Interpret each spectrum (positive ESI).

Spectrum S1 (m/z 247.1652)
strong (>30%): 124.0867 [C6H10N3+]
medium (5-30%): 80.9481 82.9477 125.0877 148.0845 165.1094 189.1239 194.8703 206.1434 235.8972
-> Tentative composition C12H19N6+. This scan alone may not settle the call. Observed at 6.7 min.

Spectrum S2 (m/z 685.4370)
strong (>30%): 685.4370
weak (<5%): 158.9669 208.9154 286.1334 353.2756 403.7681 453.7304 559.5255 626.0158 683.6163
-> Tentative composition C42H63NaO4P+. Another ion of the same compound would help confirm this. Observed at 6.2 min.

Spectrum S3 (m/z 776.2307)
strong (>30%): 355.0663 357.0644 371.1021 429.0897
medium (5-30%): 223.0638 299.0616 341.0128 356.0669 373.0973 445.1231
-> Likely siloxane background ion. This scan alone may not settle the call. Observed at 6.4 min.

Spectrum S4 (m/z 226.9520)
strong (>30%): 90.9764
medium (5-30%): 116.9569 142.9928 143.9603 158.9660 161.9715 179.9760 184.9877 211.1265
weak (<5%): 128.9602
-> Likely inorganic or metal-containing ion. Observed at 7.5 min.

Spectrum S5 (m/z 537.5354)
strong (>30%): 281.2988 282.2797 [C18H36NO+] 299.3052 [C18H39N2O+] 537.5361 [precursor]
medium (5-30%): 253.2630 [C16H33N2+] 283.2839 300.3075 520.5451
weak (<5%): 263.1272 470.7210
-> Tentatively N-[2-(hexadecanoylamino)ethyl]hexadecanamide, CCCCCCCCCCCCCCCC(=O)NCCNC(=O)CCCCCCCCCCCCCCC or a related isomer (C34H68N2O2, [M+H]+). This scan alone may not settle the call. Observed at 6.0 min.
Ranked candidates for C34H68N2O2 [M+H]+: N-[2-(hexadecanoylamino)ethyl]hexadecanamide, CCCCCCCCCCCCCCCC(=O)NCCNC(=O)CCCCCCCCCCCCCCC: 63% | something else: 37%

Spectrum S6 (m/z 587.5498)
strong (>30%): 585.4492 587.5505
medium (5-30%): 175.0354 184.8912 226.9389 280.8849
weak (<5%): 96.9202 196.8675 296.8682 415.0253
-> The ion is C36H72N2NaO2+. Another ion of the same compound would help confirm this. Observed at 7.4 min.

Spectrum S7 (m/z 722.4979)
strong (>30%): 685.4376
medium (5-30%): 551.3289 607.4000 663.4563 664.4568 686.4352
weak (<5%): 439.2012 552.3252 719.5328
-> Formula candidates: C44H68NO7+ 0.09. Observed at 6.2 min.

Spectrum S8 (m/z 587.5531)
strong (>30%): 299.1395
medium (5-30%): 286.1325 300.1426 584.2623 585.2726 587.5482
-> Tentative composition C36H72N2NaO2+. Another ion of the same compound would help confirm this. Observed at 5.8 min.

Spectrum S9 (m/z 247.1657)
strong (>30%): 124.0877 [C6H10N3+]
medium (5-30%): 80.9480 135.9679 148.0874 [C8H10N3+ (C4H9N3 lost)] 247.1648 [precursor]
weak (<5%): 125.0936 244.8642
-> Tentative composition C12H19N6+. This scan alone may not settle the call. Observed at 7.1 min.

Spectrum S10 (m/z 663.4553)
strong (>30%): 495.2646 [C30H40O4P+] 496.2718 551.3279 [C34H48O4P+] 607.4025 608.3947 663.4537 [precursor]
medium (5-30%): 327.0818 383.1393 [C22H24O4P+] 439.2016 [C26H32O4P+] 497.2785 [C30H42O4P+]
-> Tentatively Tris(2,4-di-tert-butylphenyl)phosphate, CC(C)(C)c1ccc(OP(=O)(Oc2ccc(C(C)(C)C)cc2C(C)(C)C)Oc2ccc(C(C)(C)C)cc2C(C)(C)C)c(C(C)(C)C)c1 or a related isomer (C42H63O4P, [M+H]+). This scan alone may not settle the call. Observed at 6.2 min.
Ranked candidates for C42H63O4P [M+H]+: Tris(2,4-di-tert-butylphenyl)phosphate, CC(C)(C)c1ccc(OP(=O)(Oc2ccc(C(C)(C)C)cc2C(C)(C)C)Oc2ccc(C(C)(C)C)cc2C(C)(C)C)c(C(C)(C)C)c1: 16% | tris(2,6-ditert-butylphenyl) phosphate, CC(C)(C)c1cccc(C(C)(C)C)c1OP(=O)(Oc1c(C(C)(C)C)cccc1C(C)(C)C)Oc1c(C(C)(C)C)cccc1C(C)(C)C: 3% | tris(2,5-ditert-butylphenyl) phosphate, CC(C)(C)c1ccc(C(C)(C)C)c(OP(=O)(Oc2cc(C(C)(C)C)ccc2C(C)(C)C)Oc2cc(C(C)(C)C)ccc2C(C)(C)C)c1: 3% | something else: 78%

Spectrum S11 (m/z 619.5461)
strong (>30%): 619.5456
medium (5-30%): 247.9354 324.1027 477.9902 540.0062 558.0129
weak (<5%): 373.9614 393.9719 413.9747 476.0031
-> Likely inorganic or metal-containing ion. This scan alone may not settle the call. Observed at 5.8 min.

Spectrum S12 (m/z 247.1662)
strong (>30%): 124.0874 [C6H10N3+]
medium (5-30%): 80.9474 125.0892 148.0899 165.1158 247.1666 [precursor]
weak (<5%): 107.0599 [C6H7N2+] 107.9751 189.1157 222.8640
-> Tentative composition C12H19N6+. This scan alone may not settle the call. Observed at 7.3 min.

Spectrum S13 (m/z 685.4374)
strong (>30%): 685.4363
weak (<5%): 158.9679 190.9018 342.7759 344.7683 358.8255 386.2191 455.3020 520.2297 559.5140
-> Tentative composition C42H63NaO4P+. Another ion of the same compound would help confirm this. Observed at 6.2 min.

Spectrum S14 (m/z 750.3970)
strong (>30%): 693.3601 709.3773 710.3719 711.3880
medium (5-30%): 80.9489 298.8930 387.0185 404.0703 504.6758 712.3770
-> Formula candidates: C46H56NO8+ 0.16. Observed at 7.4 min.

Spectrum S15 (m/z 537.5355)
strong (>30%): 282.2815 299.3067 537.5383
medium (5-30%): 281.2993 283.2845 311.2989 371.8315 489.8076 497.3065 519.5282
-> Tentative composition C34H69N2O2+. Observed at 6.0 min.

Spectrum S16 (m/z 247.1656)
strong (>30%): 124.0868 [C6H10N3+]
medium (5-30%): 80.9466 90.9738 124.0468 125.0895 222.8681 230.1460 247.1651 [precursor]
weak (<5%): 165.1119 [C8H13N4+ (C4H6N2 lost)] 238.8969
-> Tentative composition C12H19N6+. This scan alone may not settle the call. Observed at 6.8 min.

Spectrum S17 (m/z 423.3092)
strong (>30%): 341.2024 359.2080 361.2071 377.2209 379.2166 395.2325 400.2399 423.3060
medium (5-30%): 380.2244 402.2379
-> Unknown. Observed at 5.8 min.

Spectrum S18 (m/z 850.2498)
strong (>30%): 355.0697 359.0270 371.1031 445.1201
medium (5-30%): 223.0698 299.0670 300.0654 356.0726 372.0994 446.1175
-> Likely siloxane background ion. This scan alone may not settle the call. Observed at 6.8 min.

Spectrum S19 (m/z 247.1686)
strong (>30%): 124.0860 [C6H10N3+]
medium (5-30%): 80.9480 99.0013 125.0921 148.0924 169.2037 189.1245 215.8693 228.1835
weak (<5%): 181.9703
-> Tentative composition C12H19N6+. This scan alone may not settle the call. Observed at 7.3 min.

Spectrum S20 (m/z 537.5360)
strong (>30%): 282.2796 [C18H36NO+] 299.3061 [C18H39N2O+] 537.5378 [precursor]
medium (5-30%): 281.2953 [C18H37N2+] 283.2850 300.3072 301.3171 [C18H41N2O+]
weak (<5%): 125.0856
-> Tentatively N-[2-(hexadecanoylamino)ethyl]hexadecanamide, CCCCCCCCCCCCCCCC(=O)NCCNC(=O)CCCCCCCCCCCCCCC or a related isomer (C34H68N2O2, [M+H]+). Likely class: Fatty Acyls. Observed at 6.0 min.
Ranked candidates for C34H68N2O2 [M+H]+: N-[2-(hexadecanoylamino)ethyl]hexadecanamide, CCCCCCCCCCCCCCCC(=O)NCCNC(=O)CCCCCCCCCCCCCCC: 65% | something else: 35%

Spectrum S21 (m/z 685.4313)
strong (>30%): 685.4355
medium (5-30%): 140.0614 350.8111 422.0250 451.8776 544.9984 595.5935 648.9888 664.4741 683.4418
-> Tentative composition C42H63NaO4P+. Another ion of the same compound would help confirm this. Observed at 6.1 min.

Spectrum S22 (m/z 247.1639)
strong (>30%): 124.0879 [C6H10N3+]
medium (5-30%): 125.0853 148.0810 165.1133 [C8H13N4+ (C4H6N2 lost)] 189.1175 221.1466 247.1658 [precursor]
weak (<5%): 80.9453 124.9576 206.1458
-> Tentative composition C12H19N6+. This scan alone may not settle the call. Observed at 5.9 min.

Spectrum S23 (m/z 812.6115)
strong (>30%): 184.0739 812.6158 [precursor]
medium (5-30%): 186.0777
weak (<5%): 146.9824 603.5336 [C39H71O4+] 808.5820 810.5958
-> Probably PC 38:3, C46H86NO8P, as [M+H]+. Observed at 5.9 min.

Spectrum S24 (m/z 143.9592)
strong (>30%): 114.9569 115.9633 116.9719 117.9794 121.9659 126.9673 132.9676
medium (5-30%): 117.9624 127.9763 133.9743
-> Likely inorganic or metal-containing ion. Observed at 7.5 min.

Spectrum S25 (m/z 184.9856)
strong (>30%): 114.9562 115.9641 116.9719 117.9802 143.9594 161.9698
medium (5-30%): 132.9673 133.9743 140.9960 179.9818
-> Likely inorganic or metal-containing ion. Observed at 7.5 min.

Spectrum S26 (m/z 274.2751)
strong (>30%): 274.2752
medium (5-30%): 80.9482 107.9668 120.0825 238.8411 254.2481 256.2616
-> Tentative composition C16H36NO2+. This scan alone may not settle the call. Observed at 6.7 min.

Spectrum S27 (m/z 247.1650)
strong (>30%): 124.0871 [C6H10N3+] 125.0893 247.1626 [precursor]
medium (5-30%): 80.9491 123.8600 161.0164 165.1154 190.1113 206.1451
weak (<5%): 189.1171
-> Tentative composition C12H19N6+. This scan alone may not settle the call. Observed at 7.3 min.

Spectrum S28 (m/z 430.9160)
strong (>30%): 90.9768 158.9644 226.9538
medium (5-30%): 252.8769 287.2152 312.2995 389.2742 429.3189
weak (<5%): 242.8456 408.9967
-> Likely inorganic or metal-containing ion. Observed at 7.5 min.

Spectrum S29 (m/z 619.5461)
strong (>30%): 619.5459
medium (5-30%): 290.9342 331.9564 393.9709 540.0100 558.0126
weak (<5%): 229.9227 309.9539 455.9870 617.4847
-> Likely inorganic or metal-containing ion. This scan alone may not settle the call. Observed at 5.8 min.

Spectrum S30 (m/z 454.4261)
strong (>30%): 166.1214 [C10H16NO+] 184.1341 [C10H18NO2+] 436.4131 [C28H54NO2+ (H2O lost)] 437.4180 454.4273 [precursor]
medium (5-30%): 138.1283 [C9H16N+] 270.3174 271.3208 284.8150 408.4164 [C27H54NO+ (CH2O2 lost)]
-> Tentatively 10-(octadecylamino)-10-oxodecanoic acid, CCCCCCCCCCCCCCCCCCNC(=O)CCCCCCCCC(=O)O or a related isomer (C28H55NO3, [M+H]+). Likely class: Fatty Acyls. Observed at 5.9 min.
Ranked candidates for C28H55NO3 [M+H]+: 10-(octadecylamino)-10-oxodecanoic acid, CCCCCCCCCCCCCCCCCCNC(=O)CCCCCCCCC(=O)O: 64% | something else: 36%

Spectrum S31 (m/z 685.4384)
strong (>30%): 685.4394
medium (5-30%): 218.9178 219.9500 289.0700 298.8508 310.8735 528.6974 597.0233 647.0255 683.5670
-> Tentative composition C42H63NaO4P+. Another ion of the same compound would help confirm this. Observed at 7.3 min.

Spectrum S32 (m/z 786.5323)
strong (>30%): 124.0873 184.0733
medium (5-30%): 185.0749 284.8133 495.2708 [C23H44O9P+] 552.3232 [C26H51NO9P+] 599.5048 [C39H67O4+] 607.3890 [C31H60O9P+] 664.4568 783.4366
-> Tentative composition C42H77NO10P+. Likely class: Glycerophospholipids. This scan alone may not settle the call. Observed at 6.3 min.

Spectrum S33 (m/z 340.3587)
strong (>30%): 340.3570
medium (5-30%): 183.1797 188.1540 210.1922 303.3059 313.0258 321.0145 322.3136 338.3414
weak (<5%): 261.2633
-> Tentative composition C22H46NO+. This scan alone may not settle the call. Observed at 6.3 min.

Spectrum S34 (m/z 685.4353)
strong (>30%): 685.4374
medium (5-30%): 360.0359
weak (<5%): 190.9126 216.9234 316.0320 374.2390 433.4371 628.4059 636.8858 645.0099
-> Tentative composition C42H63NaO4P+. Another ion of the same compound would help confirm this. Observed at 7.0 min.

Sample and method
Organism or sample type: Homo sapiens
MS platform: maXis
Title: DrugMetabolism
Keywords: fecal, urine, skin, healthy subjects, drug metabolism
